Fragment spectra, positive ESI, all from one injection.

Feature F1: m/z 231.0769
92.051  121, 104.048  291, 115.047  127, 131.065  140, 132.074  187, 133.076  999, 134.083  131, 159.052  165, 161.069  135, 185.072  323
C12H11N2O3+; most likely C12H10N2O3 as [M+H]+. No structure assigned. Confidence 0.78. It comes off at 4.0 min.
Peak formulas, by exact mass: 92.051 C6H6N+; 104.048 C7H6N+; 133.076 C8H9N2+; 185.072 C11H9N2O+

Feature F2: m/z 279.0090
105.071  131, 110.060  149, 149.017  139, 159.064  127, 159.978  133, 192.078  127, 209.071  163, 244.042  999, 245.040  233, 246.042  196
C13H9Cl2N2O+; most likely C13H8Cl2N2O as [M+H]+. No structure assigned. Much of the strong signal is not assigned to this ion. It comes off at 5.0 min.

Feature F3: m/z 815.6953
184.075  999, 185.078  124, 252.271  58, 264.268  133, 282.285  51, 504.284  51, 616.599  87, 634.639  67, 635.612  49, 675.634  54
Likely the lipid SM 42:1;O2 (C47H95N2O6P, [M+H]+). Confidence 0.74. It comes off at 9.8 min.
Peak formulas, by exact mass: 252.271 C17H34N+; 264.268 C18H34N+; 616.599 C41H78NO2+

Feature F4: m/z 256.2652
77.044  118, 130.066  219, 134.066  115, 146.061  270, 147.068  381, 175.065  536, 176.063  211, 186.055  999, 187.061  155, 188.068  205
No annotation. It comes off at 10.2 min.

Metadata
Species named by the depositors: Homo sapiens
MS platform: maXis
Preparation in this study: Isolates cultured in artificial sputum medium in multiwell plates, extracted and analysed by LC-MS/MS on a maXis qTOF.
Medium: artificial sputum medium
Material: culture
Dataset: CF Strains ASM Media
